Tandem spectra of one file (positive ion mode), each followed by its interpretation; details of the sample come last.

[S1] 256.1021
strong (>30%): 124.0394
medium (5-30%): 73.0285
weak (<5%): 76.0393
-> Low-mass fragments fit 124.0394 C6H6NO2+, 73.0285 C3H5O2+. The spectrum may be mixed. tR 8.3 min. CE 30.

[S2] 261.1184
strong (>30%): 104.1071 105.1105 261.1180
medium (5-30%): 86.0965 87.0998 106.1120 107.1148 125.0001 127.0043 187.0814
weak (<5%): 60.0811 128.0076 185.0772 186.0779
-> Low-mass fragments fit 104.1071 C5H14NO+. Often a marker: 104.1071 (choline); isomers are possible. tR 8.5 min. CE 30.

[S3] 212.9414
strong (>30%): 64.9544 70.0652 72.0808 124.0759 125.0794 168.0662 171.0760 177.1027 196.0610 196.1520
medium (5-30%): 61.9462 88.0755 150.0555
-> No confident match or formula. tR 8.5 min. CE 30.

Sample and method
Species: Arabidopsis thaliana
MS platform: Thermo Q Exactive HF hybrid Orbitrap
Material: plant tissue
Method: HILIC amide, positive mode
Project: Arabidopsis Nit1 knockout metabolomics
Repository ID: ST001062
